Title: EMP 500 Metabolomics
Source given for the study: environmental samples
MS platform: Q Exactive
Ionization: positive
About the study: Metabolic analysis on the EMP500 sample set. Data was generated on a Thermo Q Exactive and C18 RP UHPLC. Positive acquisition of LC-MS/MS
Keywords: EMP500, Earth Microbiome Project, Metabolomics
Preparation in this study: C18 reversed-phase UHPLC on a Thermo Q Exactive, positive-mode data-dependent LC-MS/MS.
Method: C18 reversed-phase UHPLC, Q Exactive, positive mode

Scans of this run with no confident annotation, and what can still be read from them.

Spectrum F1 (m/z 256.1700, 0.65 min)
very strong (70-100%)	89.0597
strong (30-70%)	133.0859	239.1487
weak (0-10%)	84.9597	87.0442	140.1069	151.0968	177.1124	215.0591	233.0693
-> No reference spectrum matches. No confident formula.

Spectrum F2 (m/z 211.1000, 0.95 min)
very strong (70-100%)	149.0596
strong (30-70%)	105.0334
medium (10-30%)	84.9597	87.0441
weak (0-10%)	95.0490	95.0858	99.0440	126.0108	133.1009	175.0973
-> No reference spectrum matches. No confident formula. Low-mass fragments fit 133.1009 C10H13+, 95.0858 C7H11+.

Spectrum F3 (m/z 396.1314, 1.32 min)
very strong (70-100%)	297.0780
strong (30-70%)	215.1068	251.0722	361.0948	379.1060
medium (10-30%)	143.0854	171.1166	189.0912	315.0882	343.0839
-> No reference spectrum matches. Formula candidates: C15H26NO9S+ (96% of fragment height); C22H19N3NaO3+ (100% of fragment height); C18H23ClN3O5+ (94% of fragment height). If right, neutral C15H22O9S, [M+NH4]+. If C15H26NO9S+: main product ions: 379.1060 C15H23O9S+, 361.0948 C15H21O8S+, 343.0839 C15H19O7S+, 315.0882 C14H19O6S+, 297.0780 C14H17O5S+, 251.0722 C13H15O3S+, 215.1068 C14H15O2+, 189.0912 C12H13O2+, 171.1166 C13H15+, 143.0854 C11H11+. Neutral losses: NH3 to 379.1060, H2O + NH3 to 361.0948.

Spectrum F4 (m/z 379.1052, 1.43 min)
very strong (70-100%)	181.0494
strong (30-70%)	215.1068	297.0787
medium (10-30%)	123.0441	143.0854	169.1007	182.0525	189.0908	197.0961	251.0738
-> Ion formula probably C18H20ClN2O5+. Estimated probability 0.57.
Annotated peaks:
- m/z 123.0441 C7H7O2+
- m/z 143.0854 C11H11+
- m/z 169.1007 C13H13+
- m/z 181.0494 C9H9O4+
- m/z 189.0908 C12H13O2+
- m/z 197.0961 C14H13O+
- m/z 215.1068 C14H15O2+
- m/z 297.0787 C17H14ClN2O+ loss of CH6O4

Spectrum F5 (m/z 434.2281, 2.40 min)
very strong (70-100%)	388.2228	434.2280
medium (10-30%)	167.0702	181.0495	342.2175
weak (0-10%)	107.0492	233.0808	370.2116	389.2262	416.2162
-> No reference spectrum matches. Formula candidates: C22H32N3O6+ (91% of fragment height). If right, neutral C22H31N3O6, [M+H]+. If C22H32N3O6+: assigned ions: 416.2162 C22H30N3O5+, 388.2228 C21H30N3O4+, 370.2116 C21H28N3O3+, 342.2175 C20H28N3O2+, 233.0808 C13H13O4+, 181.0495 C9H9O4+, 167.0702 C9H11O3+, 107.0492 C7H7O+. Neutral losses: CH2O2 to 388.2228.

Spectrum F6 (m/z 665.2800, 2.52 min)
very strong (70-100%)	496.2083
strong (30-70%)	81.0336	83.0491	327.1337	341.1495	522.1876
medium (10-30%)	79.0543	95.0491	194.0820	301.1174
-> Ion formula probably C34H41N4O10+. A better scan would help confirm this. Estimated probability 0.64.
Annotated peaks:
- m/z 79.0543 C6H7+
- m/z 81.0336 C5H5O+
- m/z 83.0491 C5H7O+
- m/z 95.0491 C6H7O+
- m/z 194.0820 C10H12NO3+
- m/z 301.1174 C16H17N2O4+
- m/z 327.1337 C18H19N2O4+
- m/z 341.1495 C19H21N2O4+
- m/z 496.2083 C26H30N3O7+
- m/z 522.1876 C27H28N3O8+

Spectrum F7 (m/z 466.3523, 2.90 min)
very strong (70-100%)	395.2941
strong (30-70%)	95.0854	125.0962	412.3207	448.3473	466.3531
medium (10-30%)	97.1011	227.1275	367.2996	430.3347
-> Ion formula probably C27H48NO5+. Likely class: Steroids and steroid derivatives. Estimated probability 0.82.
Annotated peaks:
- m/z 95.0854 C7H11+
- m/z 97.1011 C7H13+
- m/z 125.0962 C8H13O+
- m/z 227.1275 C12H19O4+
- m/z 367.2996 C26H39O+ loss of CH9NO4
- m/z 395.2941 C27H39O2+ loss of H9NO3
- m/z 412.3207 C27H42NO2+ loss of 3 H2O
- m/z 466.3531 C27H48NO5+ (precursor)

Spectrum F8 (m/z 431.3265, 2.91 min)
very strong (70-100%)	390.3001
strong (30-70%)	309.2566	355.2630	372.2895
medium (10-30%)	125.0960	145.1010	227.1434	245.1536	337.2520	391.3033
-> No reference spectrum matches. Formula candidates: C26H43N2O3+ (93% of fragment height). If right, neutral C26H42N2O3, [M+H]+. If C26H43N2O3+: assigned ions: 390.3001 C24H40NO3+, 372.2895 C24H38NO2+, 355.2630 C24H35O2+, 337.2520 C24H33O+, 309.2566 C23H33+, 245.1536 C16H21O2+, 227.1434 C16H19O+, 145.1010 C11H13+, 125.0960 C8H13O+.

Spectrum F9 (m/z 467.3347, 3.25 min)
very strong (70-100%)	99.0440	413.3048
strong (30-70%)	107.0854	395.2942
medium (10-30%)	71.0494	97.1010	123.0417	125.0961	133.1010	159.1167
-> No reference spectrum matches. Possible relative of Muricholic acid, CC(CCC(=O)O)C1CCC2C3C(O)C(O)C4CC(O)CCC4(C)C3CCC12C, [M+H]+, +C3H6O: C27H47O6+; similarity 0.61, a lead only. Formula candidates: C27H47O6+ (95% of fragment height). If right, neutral C27H46O6, [M+H]+. If C27H47O6+: peaks explained: 413.3048 C27H41O3+, 395.2942 C27H39O2+, 159.1167 C12H15+, 133.1010 C10H13+, 125.0961 C8H13O+, 107.0854 C8H11+, 99.0440 C5H7O2+, 97.1010 C7H13+, 71.0494 C4H7O+. Neutral losses: 3 H2O to 413.3048.

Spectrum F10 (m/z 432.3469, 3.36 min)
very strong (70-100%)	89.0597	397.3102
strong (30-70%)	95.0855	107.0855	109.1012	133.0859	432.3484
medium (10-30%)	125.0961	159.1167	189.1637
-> Likely formula C27H42O3 ([M+NH4]+, ion C27H46NO3+). Estimated probability 0.84.
Annotated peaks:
- m/z 95.0855 C7H11+
- m/z 107.0855 C8H11+
- m/z 109.1012 C8H13+
- m/z 125.0961 C8H13O+
- m/z 159.1167 C12H15+
- m/z 189.1637 C14H21+
- m/z 397.3102 C27H41O2+ loss of H2O + NH3
- m/z 432.3484 C27H46NO3+ (precursor)
Candidates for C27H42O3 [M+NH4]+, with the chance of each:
- delta7-Dafachronic acid, CC(CCCC(C)C1CCC2C3=CCC4CC(=O)CCC4(C)C3CCC21C)C(=O)O (0.29)
- 25-hydroxy-24-oxocalciol, C=C1CCC(O)CC1=CC=C1CCCC2(C)C1CCC2C(C)CCC(=O)C(C)(C)O (0.14)
- C=C1C(=CC=C2CCCC3(C)C2CCC3C(C)CCC(O)C2CC2)CC(O)CC1O (0.07)
- not listed (0.50)

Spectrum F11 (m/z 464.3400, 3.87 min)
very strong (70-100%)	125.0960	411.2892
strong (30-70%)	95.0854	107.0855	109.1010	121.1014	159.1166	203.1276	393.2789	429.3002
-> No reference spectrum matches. No confident formula. Low-mass fragments fit 159.1166 C12H15+, 121.1014 C9H13+, 109.1010 C8H13+, 107.0855 C8H11+, 95.0854 C7H11+.

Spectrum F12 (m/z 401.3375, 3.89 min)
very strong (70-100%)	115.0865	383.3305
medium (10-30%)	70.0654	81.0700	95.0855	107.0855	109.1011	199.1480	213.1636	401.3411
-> Ion formula probably C22H45N2O4+. Estimated probability 0.52.
Annotated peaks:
- m/z 70.0654 C4H8N+
- m/z 81.0700 C6H9+
- m/z 95.0855 C7H11+
- m/z 107.0855 C8H11+
- m/z 109.1011 C8H13+
- m/z 115.0865 C5H11N2O+
- m/z 199.1480 C15H19+
- m/z 213.1636 C16H21+
- m/z 401.3411 C22H45N2O4+ (precursor)
Candidates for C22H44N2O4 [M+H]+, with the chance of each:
- CCCCCCCCCCCCCCC(O)CC(=O)NC(CCCN)C(=O)O (0.48)
- not listed (0.52)

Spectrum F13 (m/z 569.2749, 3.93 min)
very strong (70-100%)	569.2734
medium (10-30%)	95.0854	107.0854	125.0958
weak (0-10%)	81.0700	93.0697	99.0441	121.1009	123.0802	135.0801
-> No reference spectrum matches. No confident formula. Low-mass fragments fit 121.1009 C9H13+, 107.0854 C8H11+, 99.0441 C5H7O2+, 95.0854 C7H11+, 93.0697 C7H9+, 81.0700 C6H9+.

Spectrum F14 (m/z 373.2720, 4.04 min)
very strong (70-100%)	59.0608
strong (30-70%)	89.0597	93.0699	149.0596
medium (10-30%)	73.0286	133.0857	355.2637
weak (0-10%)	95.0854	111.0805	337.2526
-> Ion formula probably C24H37O3+. Estimated probability 0.68.
Annotated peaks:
- m/z 73.0286 C3H5O2+
- m/z 93.0699 C7H9+
- m/z 95.0854 C7H11+
- m/z 111.0805 C7H11O+
- m/z 149.0596 C9H9O2+
- m/z 337.2526 C24H33O+ loss of 2 H2O
- m/z 355.2637 C24H35O2+ loss of H2O

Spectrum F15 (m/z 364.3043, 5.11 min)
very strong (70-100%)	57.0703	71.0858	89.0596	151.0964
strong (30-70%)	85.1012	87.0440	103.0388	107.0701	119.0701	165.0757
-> Likely formula C19H38O5 ([M+NH4]+, ion C19H42NO5+). A better scan would help confirm this. Estimated probability 0.86.
Annotated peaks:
- m/z 57.0703 C4H9+
- m/z 71.0858 C5H11+
- m/z 85.1012 C6H13+
- m/z 87.0440 C4H7O2+
- m/z 103.0388 C4H7O3+
- m/z 107.0701 C4H11O3+
- m/z 119.0701 C5H11O3+
- m/z 151.0964 C6H15O4+
- m/z 165.0757 C6H13O5+
Candidates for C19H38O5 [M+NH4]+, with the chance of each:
- 2-[2-(2-tridecoxyethoxy)ethoxy]acetic acid, CCCCCCCCCCCCCOCCOCCOCC(=O)O (0.29)
- not listed (0.71)

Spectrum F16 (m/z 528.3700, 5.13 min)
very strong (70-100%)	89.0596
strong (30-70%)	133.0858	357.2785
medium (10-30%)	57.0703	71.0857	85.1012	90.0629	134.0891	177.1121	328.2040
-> Likely formula C32H46O5 ([M+NH4]+, ion C32H50NO5+). Likely class: Steroids and steroid derivatives. Estimated probability 0.85.
Annotated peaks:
- m/z 57.0703 C4H9+
- m/z 71.0857 C5H11+
- m/z 85.1012 C6H13+
- m/z 328.2040 C21H28O3+•
- m/z 357.2785 C24H37O2+

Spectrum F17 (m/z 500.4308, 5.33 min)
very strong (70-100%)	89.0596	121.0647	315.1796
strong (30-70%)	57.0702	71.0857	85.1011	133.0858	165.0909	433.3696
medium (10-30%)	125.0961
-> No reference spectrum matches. No confident formula. Low-mass fragments fit 125.0961 C8H13O+, 89.0596 C4H9O2+, 85.1011 C6H13+, 71.0857 C5H11+, 57.0702 C4H9+. Commonly read as 89.0596 (polyethylene glycol unit), though other structures fit.

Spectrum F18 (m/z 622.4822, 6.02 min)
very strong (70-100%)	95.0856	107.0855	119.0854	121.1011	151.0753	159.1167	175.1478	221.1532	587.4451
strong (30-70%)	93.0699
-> Ion formula probably C40H64NO4+. Estimated probability 0.57.
Annotated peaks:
- m/z 93.0699 C7H9+
- m/z 95.0856 C7H11+
- m/z 107.0855 C8H11+
- m/z 119.0854 C9H11+
- m/z 121.1011 C9H13+
- m/z 151.0753 C9H11O2+
- m/z 159.1167 C12H15+
- m/z 175.1478 C13H19+
- m/z 221.1532 C14H21O2+
- m/z 587.4451 C40H59O3+ loss of H2O + NH3

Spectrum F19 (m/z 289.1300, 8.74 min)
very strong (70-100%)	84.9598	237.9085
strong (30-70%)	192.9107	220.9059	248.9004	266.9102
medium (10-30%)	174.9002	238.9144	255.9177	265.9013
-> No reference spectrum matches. No confident formula.

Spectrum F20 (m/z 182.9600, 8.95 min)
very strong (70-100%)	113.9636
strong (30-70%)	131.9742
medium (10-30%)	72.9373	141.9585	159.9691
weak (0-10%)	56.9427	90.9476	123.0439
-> Reads as inorganic or metal-containing ion. Estimated probability 0.80.
